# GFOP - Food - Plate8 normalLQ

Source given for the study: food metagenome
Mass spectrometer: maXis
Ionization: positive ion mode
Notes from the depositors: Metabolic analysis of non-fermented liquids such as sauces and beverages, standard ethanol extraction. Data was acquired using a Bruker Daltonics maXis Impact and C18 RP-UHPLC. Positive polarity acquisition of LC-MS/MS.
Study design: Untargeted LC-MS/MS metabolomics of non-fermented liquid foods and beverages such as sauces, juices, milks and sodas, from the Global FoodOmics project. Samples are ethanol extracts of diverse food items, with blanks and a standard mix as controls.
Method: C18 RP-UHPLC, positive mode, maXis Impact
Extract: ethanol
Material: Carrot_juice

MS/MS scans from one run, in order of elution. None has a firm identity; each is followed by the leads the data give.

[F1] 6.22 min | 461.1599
m=121.029;h=1766 [C7H5O2+],
m=137.060;h=8457 [C8H9O2+],
m=161.060;h=2686 [C10H9O2+],
m=199.075;h=2817 [C13H11O2+],
m=203.086;h=1069 [C16H11+],
m=231.080;h=3157 [C17H11O+],
m=248.083;h=1346 [C17H12O2+•],
m=259.075;h=3269 [C18H11O2+],
m=260.081;h=3196,
m=263.107;h=2964 [C18H15O2+],
m=276.078;h=1934 [C18H12O3+•],
m=291.101;h=10000 [C19H15O3+],
m=292.107;h=3413,
m=323.127;h=1775 [C20H19O4+]
Result: Likely formula C27H24O7 ([M+H]+, ion C27H25O7+). (p = 0.76)

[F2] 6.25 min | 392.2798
m=166.085;h=493 [C9H12NO2+],
m=192.103;h=145,
m=196.094;h=147,
m=210.076;h=516 [C10H12NO4+],
m=222.110;h=259,
m=278.213;h=266,
m=290.218;h=154,
m=304.232;h=150,
m=346.238;h=1351 [C21H32NO3+ loss of C2H6O],
m=346.270;h=815,
m=347.245;h=306 [C21H33NO3+•],
m=364.248;h=1274 [C21H34NO4+ loss of C2H4],
m=365.249;h=267,
m=392.280;h=10000 [C23H38NO4+ (precursor)]
Result: Likely formula C23H37NO4 ([M+H]+, ion C23H38NO4+). (p = 0.71).
Ranked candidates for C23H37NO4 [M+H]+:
14-(4-ethoxycarbonylanilino)tetradecanoic acid, CCOC(=O)c1ccc(NCCCCCCCCCCCCCC(=O)O)cc1: 39%
something else: 61%

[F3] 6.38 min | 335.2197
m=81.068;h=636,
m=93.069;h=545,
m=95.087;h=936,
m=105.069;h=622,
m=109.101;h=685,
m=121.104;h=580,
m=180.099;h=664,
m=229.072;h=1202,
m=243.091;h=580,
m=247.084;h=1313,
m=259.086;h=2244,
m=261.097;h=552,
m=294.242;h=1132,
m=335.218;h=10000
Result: Fragments with one fitting formula: 109.101 C8H13+, 105.069 C8H9+, 93.069 C7H9+. Formula: undetermined. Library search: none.

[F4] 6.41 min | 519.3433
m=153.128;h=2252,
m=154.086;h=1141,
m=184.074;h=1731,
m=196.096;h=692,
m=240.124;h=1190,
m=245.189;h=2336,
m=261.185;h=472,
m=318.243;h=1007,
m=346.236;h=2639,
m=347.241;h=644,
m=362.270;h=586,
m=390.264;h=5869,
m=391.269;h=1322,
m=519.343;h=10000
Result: Fragments with one fitting formula: 153.128 C10H17O+. Formula: undetermined. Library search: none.

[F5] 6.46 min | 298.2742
m=79.054;h=956 [C6H7+],
m=81.070;h=903 [C6H9+],
m=82.064;h=635 [C5H8N+],
m=91.055;h=864,
m=93.070;h=573 [C7H9+],
m=94.066;h=656 [C6H8N+],
m=95.086;h=1016 [C7H11+],
m=109.099;h=614,
m=250.253;h=3247 [C17H32N+ loss of CH4O2],
m=251.256;h=561,
m=262.254;h=1968 [C18H32N+ loss of 2 H2O],
m=263.253;h=561,
m=280.263;h=10000 [C18H34NO+ loss of H2O],
m=281.268;h=1510
Result: Tentatively the lipid SPB 18:2;O2 (C18H35NO2, [M+H]+). (p = 0.59)

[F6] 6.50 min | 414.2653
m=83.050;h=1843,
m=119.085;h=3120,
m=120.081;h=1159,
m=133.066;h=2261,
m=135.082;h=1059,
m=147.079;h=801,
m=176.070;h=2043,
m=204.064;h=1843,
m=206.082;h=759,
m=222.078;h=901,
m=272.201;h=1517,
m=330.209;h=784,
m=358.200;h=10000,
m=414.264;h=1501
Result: Fragments with one fitting formula: 120.081 C8H10N+, 119.085 C9H11+, 83.050 C5H7O+. Formula: undetermined. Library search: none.

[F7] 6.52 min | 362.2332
m=135.045;h=999,
m=210.186;h=366,
m=220.170;h=3232 [C14H22NO+],
m=221.173;h=400,
m=222.113;h=520 [C12H16NO3+],
m=260.201;h=446 [C17H26NO+],
m=266.175;h=509 [C15H24NO3+ loss of C6H8O],
m=276.196;h=363,
m=278.211;h=311,
m=288.196;h=775 [C18H26NO2+ loss of C3H6O2],
m=306.207;h=10000 [C18H28NO3+ loss of C3H4O],
m=307.209;h=1611,
m=334.239;h=350,
m=362.234;h=2295 [C21H32NO4+ (precursor)]
Result: Tentative composition C21H32NO4+. (p = 0.74).
Ranked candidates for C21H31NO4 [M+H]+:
Furethidine, CCOC(=O)C1(c2ccccc2)CCN(CCOCC2CCCO2)CC1: 25%
something else: 75%

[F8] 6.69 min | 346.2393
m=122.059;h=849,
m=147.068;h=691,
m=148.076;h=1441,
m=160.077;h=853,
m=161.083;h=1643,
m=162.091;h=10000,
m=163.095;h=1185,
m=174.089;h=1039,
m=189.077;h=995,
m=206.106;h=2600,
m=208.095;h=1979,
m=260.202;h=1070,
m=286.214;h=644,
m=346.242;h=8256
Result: Ranked ion formulas (unconfirmed): C21H32NO3+ (score 0.38, explains 42%). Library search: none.

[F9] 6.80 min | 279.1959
m=83.047;h=314,
m=111.044;h=648 [C6H7O2+],
m=123.044;h=251 [C7H7O2+],
m=135.080;h=798 [C9H11O+],
m=152.045;h=280,
m=153.126;h=585,
m=166.063;h=382 [C9H10O3+•],
m=179.071;h=491 [C10H11O3+],
m=181.085;h=1505 [C10H13O3+ loss of C7H14],
m=194.094;h=1768 [C11H14O3+•],
m=195.099;h=291,
m=221.152;h=399,
m=250.157;h=1786,
m=279.195;h=10000 [C17H27O3+ (precursor)]
Result: Tentative composition C17H27O3+. (p = 0.61)

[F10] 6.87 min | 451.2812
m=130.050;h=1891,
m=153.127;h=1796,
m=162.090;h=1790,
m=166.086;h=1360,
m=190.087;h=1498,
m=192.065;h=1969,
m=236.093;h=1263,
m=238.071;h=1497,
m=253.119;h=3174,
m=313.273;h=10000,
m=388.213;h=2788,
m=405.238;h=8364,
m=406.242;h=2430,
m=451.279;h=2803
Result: Neutral losses: C2H6O to 405.238. Fragments with one fitting formula: 153.127 C10H17O+, 130.050 C5H8NO3+. Formula: undetermined. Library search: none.

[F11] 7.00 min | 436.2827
m=81.070;h=525 [C6H9+],
m=95.086;h=988 [C7H11+],
m=98.984;h=1256 [H4O4P+],
m=109.101;h=876 [C8H13+],
m=123.117;h=548 [C9H15+],
m=133.102;h=487 [C10H13+],
m=147.117;h=483 [C11H15+],
m=155.010;h=1200 [C3H8O5P+],
m=173.021;h=743 [C3H10O6P+],
m=245.225;h=411 [C18H29+],
m=263.236;h=1068 [C18H31O+],
m=337.274;h=10000 [C21H37O3+ loss of H6NO3P],
m=338.277;h=2332,
m=339.280;h=374
Result: Tentatively the lipid PE O-16:0 (C21H44NO7P, [M+H-H2O]+). This ion alone may not settle the call. (p = 0.54)

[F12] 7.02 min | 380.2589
m=87.044;h=400 [C4H7O2+],
m=98.984;h=854,
m=155.011;h=1572,
m=156.081;h=3025 [C11H10N+],
m=157.085;h=373,
m=194.097;h=555 [C14H12N+],
m=208.110;h=1151,
m=222.130;h=549,
m=242.117;h=1587 [C15H16NO2+],
m=294.149;h=350 [C19H20NO2+ loss of C6H14],
m=294.222;h=5107 [C21H28N+ loss of C4H6O2],
m=295.228;h=1350,
m=378.227;h=837,
m=380.259;h=10000 [C25H34NO2+ (precursor)]
Result: Likely formula C25H33NO2 ([M+H]+, ion C25H34NO2+). (p = 0.76)

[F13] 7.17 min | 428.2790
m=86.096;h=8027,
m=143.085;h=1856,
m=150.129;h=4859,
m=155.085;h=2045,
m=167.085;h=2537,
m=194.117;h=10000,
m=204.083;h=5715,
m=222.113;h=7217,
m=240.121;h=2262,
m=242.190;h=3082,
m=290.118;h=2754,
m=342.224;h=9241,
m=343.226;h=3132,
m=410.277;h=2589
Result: Fragments with one fitting formula: 155.085 C12H11+, 143.085 C11H11+, 86.096 C5H12N+. Formula: undetermined. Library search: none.

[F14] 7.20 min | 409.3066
m=81.070;h=340,
m=84.044;h=1328 [C4H6NO+],
m=95.086;h=398,
m=101.071;h=395,
m=109.101;h=305,
m=129.064;h=1782,
m=130.050;h=10000 [C5H8NO3+],
m=131.053;h=395,
m=133.064;h=222,
m=147.077;h=3125 [C5H11N2O3+],
m=178.088;h=343,
m=196.100;h=241,
m=240.123;h=310,
m=263.237;h=432 [C18H31O+]
Result: Tentatively the lipid FA 18:2 amide of glutamine (C23H40N2O4, [M+H]+). (p = 0.53)

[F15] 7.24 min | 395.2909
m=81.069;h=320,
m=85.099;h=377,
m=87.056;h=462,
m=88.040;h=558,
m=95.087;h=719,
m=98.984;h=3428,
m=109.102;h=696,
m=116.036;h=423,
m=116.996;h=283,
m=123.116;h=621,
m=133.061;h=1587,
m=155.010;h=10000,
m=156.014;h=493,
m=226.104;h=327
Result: Fragments with one fitting formula: 123.116 C9H15+. Ranked ion formulas (unconfirmed): C20H44O5P+ (score 0.10, explains 45%). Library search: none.

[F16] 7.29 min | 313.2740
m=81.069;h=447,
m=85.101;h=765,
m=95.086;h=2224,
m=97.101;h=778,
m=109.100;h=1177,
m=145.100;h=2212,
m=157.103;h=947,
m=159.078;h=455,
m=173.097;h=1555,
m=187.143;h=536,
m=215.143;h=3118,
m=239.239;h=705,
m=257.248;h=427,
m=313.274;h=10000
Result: Tentative composition C19H37O3+.

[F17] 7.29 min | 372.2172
m=68.049;h=166,
m=84.045;h=1344 [C4H6NO+],
m=114.055;h=5186 [C5H8NO2+],
m=115.058;h=361,
m=129.066;h=144,
m=130.049;h=2671 [C5H8NO3+],
m=131.052;h=215,
m=131.085;h=203,
m=142.050;h=10000 [C6H8NO3+],
m=143.053;h=741,
m=159.080;h=141,
m=184.061;h=2263 [C8H10NO4+],
m=185.064;h=156,
m=243.172;h=399
Result: Tentative composition C22H30NO4+. (p = 0.82)

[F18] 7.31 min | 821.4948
m=95.086;h=122,
m=98.985;h=237,
m=155.010;h=5186 [C3H8O5P+],
m=156.013;h=187,
m=173.021;h=613 [C3H10O6P+],
m=221.227;h=119,
m=239.237;h=2080 [C16H31O+],
m=240.241;h=337,
m=313.274;h=10000 [C19H37O3+],
m=314.277;h=2036,
m=315.281;h=272,
m=393.240;h=5371,
m=394.243;h=1199,
m=395.246;h=160
Result: Tentative composition C38H79O14P2+. (p = 0.87)

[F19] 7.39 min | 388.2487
m=121.065;h=892 [C8H9O+],
m=135.044;h=834 [C8H7O2+],
m=148.075;h=2944 [C9H10NO+],
m=155.011;h=682,
m=204.102;h=3066 [C12H14NO2+],
m=234.113;h=3704 [C13H16NO3+],
m=235.116;h=687,
m=246.184;h=874 [C16H24NO+],
m=290.140;h=5220,
m=291.140;h=977,
m=292.191;h=1276 [C17H26NO3+ loss of C6H8O],
m=332.222;h=10000 [C20H30NO3+ loss of C3H4O],
m=333.225;h=2163,
m=388.249;h=5342 [C23H34NO4+ (precursor)]
Result: Tentative composition C23H34NO4+. (p = 0.80)

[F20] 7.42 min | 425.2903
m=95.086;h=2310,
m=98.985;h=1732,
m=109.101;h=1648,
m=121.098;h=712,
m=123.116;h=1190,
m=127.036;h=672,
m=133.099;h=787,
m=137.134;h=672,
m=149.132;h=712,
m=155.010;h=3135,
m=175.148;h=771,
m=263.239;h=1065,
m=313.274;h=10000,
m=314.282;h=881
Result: Fragments with one fitting formula: 149.132 C11H17+, 109.101 C8H13+. Formula: undetermined. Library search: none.

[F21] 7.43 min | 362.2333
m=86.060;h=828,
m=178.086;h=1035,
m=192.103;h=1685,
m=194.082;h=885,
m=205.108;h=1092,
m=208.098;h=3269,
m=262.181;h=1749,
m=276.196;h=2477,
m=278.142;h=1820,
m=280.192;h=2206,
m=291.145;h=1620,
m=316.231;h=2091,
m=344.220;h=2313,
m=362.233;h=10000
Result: Tentative composition C21H32NO4+.

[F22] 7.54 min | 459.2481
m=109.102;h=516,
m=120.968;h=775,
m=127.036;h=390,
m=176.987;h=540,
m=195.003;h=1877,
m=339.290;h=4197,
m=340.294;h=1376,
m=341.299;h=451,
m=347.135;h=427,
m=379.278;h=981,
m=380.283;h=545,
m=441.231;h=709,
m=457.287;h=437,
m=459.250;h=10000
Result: Ion formula C21H41NaO7P+; adduct and structure open.

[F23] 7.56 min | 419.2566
m=95.087;h=840,
m=98.984;h=3296 [H4O4P+],
m=109.101;h=660 [C8H13+],
m=111.077;h=397,
m=111.119;h=404,
m=121.101;h=727 [C9H13+],
m=135.115;h=1340,
m=149.134;h=990,
m=155.010;h=10000 [C3H8O5P+],
m=247.240;h=365,
m=265.251;h=717 [C18H33O+],
m=358.241;h=411,
m=386.230;h=348,
m=417.250;h=422
Result: Ion formula C21H40O6P+; adduct and structure open. Likely class: Glycerophospholipids. (p = 0.95)

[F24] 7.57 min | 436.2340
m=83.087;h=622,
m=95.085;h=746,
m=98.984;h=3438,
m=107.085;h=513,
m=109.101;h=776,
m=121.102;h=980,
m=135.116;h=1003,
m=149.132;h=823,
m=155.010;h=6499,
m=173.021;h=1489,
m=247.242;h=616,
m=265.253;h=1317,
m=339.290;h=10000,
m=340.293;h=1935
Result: Fragments with one fitting formula: 149.132 C11H17+, 135.116 C10H15+, 121.102 C9H13+, 109.101 C8H13+, 95.085 C7H11+. Formula: undetermined. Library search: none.

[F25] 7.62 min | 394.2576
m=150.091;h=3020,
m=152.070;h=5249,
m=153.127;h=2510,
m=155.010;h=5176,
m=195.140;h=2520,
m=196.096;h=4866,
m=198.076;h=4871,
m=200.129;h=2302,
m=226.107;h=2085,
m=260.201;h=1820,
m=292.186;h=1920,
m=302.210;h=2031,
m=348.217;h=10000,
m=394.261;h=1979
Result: Fragments with one fitting formula: 153.127 C10H17O+, 150.091 C9H12NO+. Formula: undetermined. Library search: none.

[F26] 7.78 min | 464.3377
m=81.071;h=1533 [C6H9+],
m=93.070;h=1471 [C7H9+],
m=95.085;h=1946 [C7H11+],
m=98.983;h=3376,
m=105.071;h=4993 [C8H9+],
m=109.100;h=1641 [C8H13+],
m=119.086;h=5869 [C9H11+],
m=133.100;h=2360 [C10H13+],
m=155.010;h=6689,
m=161.133;h=10000 [C12H17+],
m=162.137;h=2491,
m=291.267;h=2549 [C20H35O+],
m=365.307;h=8652 [C26H39N+•],
m=366.309;h=2271
Result: Tentative composition C27H46NO5+. (p = 0.55)

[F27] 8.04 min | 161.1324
m=79.054;h=1361 [C6H7+ loss of C6H10],
m=81.069;h=925 [C6H9+ loss of C6H8],
m=91.055;h=5254 [C7H7+ loss of C5H10],
m=93.071;h=1236 [C7H9+ loss of C5H8],
m=95.049;h=1523,
m=103.055;h=1021 [C8H7+ loss of C4H10],
m=105.045;h=3120,
m=105.070;h=10000 [C8H9+ loss of C4H8],
m=115.054;h=1466,
m=116.057;h=853,
m=117.069;h=3062 [C9H9+ loss of C3H8],
m=119.085;h=5815 [C9H11+ loss of C3H6],
m=131.086;h=3823 [C10H11+ loss of C2H6],
m=133.102;h=1638 [C10H13+ loss of C2H4]
Result: Ion formula C12H17+; adduct and structure open. A better scan would help confirm this. (p = 0.98)

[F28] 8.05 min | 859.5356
m=123.042;h=3735 [C5H8NaO2+],
m=161.132;h=1947 [C12H17+],
m=241.157;h=2537 [C15H22NaO+],
m=283.018;h=1048,
m=283.167;h=7930 [C17H24NaO2+],
m=284.171;h=1573,
m=285.182;h=1029 [C17H26NaO2+],
m=341.208;h=7095 [C20H30NaO3+],
m=342.212;h=1170,
m=441.262;h=10000,
m=442.264;h=2739,
m=443.274;h=1582 [C34H35+],
m=599.504;h=9307 [C39H67O4+],
m=600.508;h=4490
Result: Tentative composition C50H76NaO10+. (p = 0.80)

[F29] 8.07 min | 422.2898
m=153.126;h=2396,
m=155.010;h=3601,
m=178.122;h=5186 [C11H16NO+],
m=180.102;h=6797 [C10H14NO2+],
m=195.136;h=1769,
m=224.128;h=9233 [C12H18NO3+],
m=226.107;h=2563 [C11H16NO4+],
m=228.160;h=2147 [C12H22NO3+],
m=254.140;h=2258,
m=274.217;h=1613 [C18H28NO+],
m=330.244;h=2379 [C21H32NO2+ loss of C3H8O3],
m=376.250;h=10000,
m=377.249;h=1810,
m=422.290;h=3984 [C24H40NO5+ (precursor)]
Result: Tentative composition C24H40NO5+. A better scan would help confirm this. (p = 0.75)
